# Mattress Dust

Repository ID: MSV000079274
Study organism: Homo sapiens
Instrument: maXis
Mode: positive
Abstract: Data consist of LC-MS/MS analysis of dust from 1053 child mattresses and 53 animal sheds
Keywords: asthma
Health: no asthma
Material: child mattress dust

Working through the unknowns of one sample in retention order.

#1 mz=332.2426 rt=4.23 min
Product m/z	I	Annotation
97.063	0.053	C6H9O+
111.119	0.046
135.115	0.126	C10H15+
145.047	0.039
153.127	0.061	C10H17O+
202.108	0.039
216.118	0.049
243.159	1.000	C13H23O4+ (loss of C4H11NO)
244.161	0.151
245.166	0.039
332.243	0.042	precursor
Result: C17H34NO5+; most likely C17H34NO5 as [M]+. No structure assigned. Estimated probability 0.73.
Candidates for C17H34NO5 [M]+, with the chance of each: C[N+](C)(CCO)CCOC(=O)CCCCCCCCCC(=O)O (in silico): 16%; something else: 84%

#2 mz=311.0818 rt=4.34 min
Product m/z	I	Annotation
92.048	0.055	C6H6N+ (*c1ccc(N)cc1)
108.044	0.501	C6H6NO+
109.045	0.038
124.048	0.041
126.066	0.040	C5H8N3O+
127.050	0.061	C5H7N2O2+
141.054	0.095	C7H9O3+
154.060	0.100	C6H8N3O2+ (*Nc1cc(OC)nc(OC)n1)
155.067	0.066
156.011	0.322	C6H6NO2S+ (*S(=O)(=O)c1ccc(N)cc1)
156.077	1.000	C6H10N3O2+ (*Nc1cc(OC)nc(OC)n1)
157.015	0.032
157.042	0.029
157.080	0.062
173.058	0.168
218.021	0.097
219.029	0.027
230.081	0.084
245.103	0.198	C12H13N4O2+ (loss of H2O2S)
246.105	0.022
311.081	0.189	precursor
Result: [M+H]+ of C12H14N4O4S, probably Sulfadimethoxine, COc1cc(NS(=O)(=O)c2ccc(N)cc2)nc(OC)n1. Estimated probability 0.78.
Candidates for C12H14N4O4S [M+H]+, with the chance of each: Sulfadimethoxine, COc1cc(NS(=O)(=O)c2ccc(N)cc2)nc(OC)n1: 78%; sulphamoprine, COc1cc(OC)nc(NS(=O)(=O)c2ccc(N)cc2)n1: 9%; Sulfadoxine, COc1ncnc(NS(=O)(=O)c2ccc(N)cc2)c1OC: 5%; something else: 8%

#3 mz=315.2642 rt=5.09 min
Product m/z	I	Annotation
95.084	0.041	C7H11+
155.141	0.126	C10H19O+
212.201	1.000	C13H26NO+
213.203	0.147
Result: [M+H]+ of C17H34N2O3; best candidate, uncertain: 2-[3-(decanoylamino)propyl-dimethylazaniumyl]acetate, CCCCCCCCCC(=O)NCCC[N+](C)(C)CC(=O)[O-]. Estimated probability 0.54.
Candidates for C17H34N2O3 [M+H]+, with the chance of each: 2-[3-(decanoylamino)propyl-dimethylazaniumyl]acetate, CCCCCCCCCC(=O)NCCC[N+](C)(C)CC(=O)[O-]: 54%; something else: 46%

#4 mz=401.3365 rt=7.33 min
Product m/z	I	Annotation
282.279	1.000	C18H36NO+
283.278	0.240
359.131	0.052
Result: Tentatively CCCCCCCCCCCCCCCC(=O)NCCN(CCO)CC(=O)O or a related isomer (C22H44N2O4, [M+H]+). Likely class: Carboxylic acids and derivatives. A better scan would help confirm this. Estimated probability 0.57.
Candidates for C22H44N2O4 [M+H]+, with the chance of each: CCCCCCCCCCCCCCCC(=O)NCCN(CCO)CC(=O)O: 57%; something else: 43%

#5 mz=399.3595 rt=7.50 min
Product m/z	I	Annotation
296.295	1.000	C19H38NO+
297.298	0.158
298.301	0.021
Result: Likely pendecamaine, CCCCCCCCCCCCCCCC(=O)NCCC[N+](C)(C)CC(=O)[O-] or a close isomer (C23H46N2O3, [M+H]+). Likely class: Carboxylic acids and derivatives. Estimated probability 0.80.
Candidates for C23H46N2O3 [M+H]+, with the chance of each: pendecamaine, CCCCCCCCCCCCCCCC(=O)NCCC[N+](C)(C)CC(=O)[O-]: 80%; something else: 20%

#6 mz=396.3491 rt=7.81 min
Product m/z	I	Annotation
95.085	0.053	C7H11+
107.085	0.024
109.101	0.042	C8H13+
121.101	0.023
123.117	0.031
133.100	0.022
307.263	1.000	C20H35O2+ (loss of C4H11NO)
308.266	0.245
309.269	0.026
396.347	0.204	precursor
Result: Ion formula probably C24H46NO3+. Estimated probability 0.63.
Candidates for C24H46NO3 [M]+, with the chance of each: CCCCCC=CCC=CCCCCCCCC(=O)OCC[N+](C)(C)CCO (in silico): 16%; something else: 84%

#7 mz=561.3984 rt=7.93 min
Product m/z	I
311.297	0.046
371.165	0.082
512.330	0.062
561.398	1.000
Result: Ion formula probably C28H58NaO9+. Another ion of the same compound would help confirm this.

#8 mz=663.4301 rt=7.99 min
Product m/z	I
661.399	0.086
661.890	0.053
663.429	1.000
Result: Ion formula probably C32H64NaO12+. A better scan would help confirm this.

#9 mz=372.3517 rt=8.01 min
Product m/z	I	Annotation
283.266	1.000	C18H35O2+ (loss of C4H11NO)
283.816	0.044
284.267	0.493
285.269	0.043
310.310	0.035
372.348	0.161	precursor
Result: Tentatively 2-hexadecanoyloxyethyl-(2-hydroxyethyl)-dimethylazanium, CCCCCCCCCCCCCCCC(=O)OCC[N+](C)(C)CCO or a related isomer (C22H46NO3, [M]+). Likely class: Organonitrogen compounds. Estimated probability 0.63.
Candidates for C22H46NO3 [M]+, with the chance of each: 2-hexadecanoyloxyethyl-(2-hydroxyethyl)-dimethylazanium, CCCCCCCCCCCCCCCC(=O)OCC[N+](C)(C)CCO: 63%; something else: 37%

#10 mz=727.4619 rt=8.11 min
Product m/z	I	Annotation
199.094	0.013	C8H16NaO4+
463.254	0.013
641.340	0.011
727.460	1.000	precursor
Result: Tentatively CCCCCCCCCc1ccc(OCCOCCOCCOCCOCCOCCOCCOCCOCCOCCOCCO)cc1 or a related isomer (C37H68O12, [M+Na]+). Likely class: Phenol ethers. Another ion of the same compound would help confirm this. Estimated probability 0.52.

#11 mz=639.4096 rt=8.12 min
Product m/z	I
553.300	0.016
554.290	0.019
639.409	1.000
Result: Ion formula probably C33H60NaO10+. A better scan would help confirm this.

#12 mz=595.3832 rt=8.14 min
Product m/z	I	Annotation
155.065	0.016
232.095	0.012
509.274	0.053	C27H41O9+ (loss of C6H14)
510.259	0.013
595.382	1.000	precursor
Result: Ion formula probably C33H55O9+. A better scan would help confirm this. Estimated probability 0.90.

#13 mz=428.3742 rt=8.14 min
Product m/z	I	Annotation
309.279	1.000	C20H37O2+
310.284	0.181
311.284	0.023
385.178	0.034
428.372	0.118	precursor
Result: Tentatively CCCCCCCCC=CCCCCCCCC(=O)OCC[N+](C)(CCO)CCO or a related isomer (C25H50NO4, [M]+). Estimated probability 0.59.
Candidates for C25H50NO4 [M]+, with the chance of each: CCCCCCCCC=CCCCCCCCC(=O)OCC[N+](C)(CCO)CCO: 59%; something else: 41%

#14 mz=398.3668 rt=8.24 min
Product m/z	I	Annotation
309.281	1.000	C20H37O2+ (loss of C4H11NO)
310.283	0.361
311.286	0.030
398.364	0.164	precursor
Result: Tentatively CCCCCCCCC=CCCCCCCCC(=O)OCC[N+](C)(C)CCO or a related isomer (C24H48NO3, [M]+). Likely class: Fatty Acyls. Estimated probability 0.58.
Candidates for C24H48NO3 [M]+, with the chance of each: CCCCCCCCC=CCCCCCCCC(=O)OCC[N+](C)(C)CCO: 58%; something else: 42%

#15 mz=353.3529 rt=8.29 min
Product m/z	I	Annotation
309.326	0.027	C20H41N2+ (loss of C2H4O)
324.326	0.101	C21H42NO+ (loss of CH3N)
338.352	0.020
353.353	1.000	precursor
Result: C22H45N2O+; most likely C22H44N2O as [M+H]+. No structure assigned. Estimated probability 0.75.
Candidates, with the chance of each: 2-(2-heptadecyl-4,5-dihydroimidazol-1-yl)ethanol, CCCCCCCCCCCCCCCCCC1=NCCN1CCO as [M+H]+: 43%; CCCCCCCCCCCCCCCC1=NCC[N+]1(CC)CCO as [M]+: 4%; something else: 53%

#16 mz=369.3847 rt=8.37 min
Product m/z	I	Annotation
283.262	0.193
324.325	1.000	C21H42NO+ (loss of C2H7N)
325.329	0.272
326.331	0.023
369.382	0.249	precursor
Result: Likely Stearamidopropyl dimethylamine, CCCCCCCCCCCCCCCCCC(=O)NCCCN(C)C or a close isomer (C23H48N2O, [M+H]+). Likely class: Fatty Acyls. Estimated probability 0.80.
Candidates for C23H48N2O [M+H]+, with the chance of each: Stearamidopropyl dimethylamine, CCCCCCCCCCCCCCCCCC(=O)NCCCN(C)C: 80%; something else: 20%
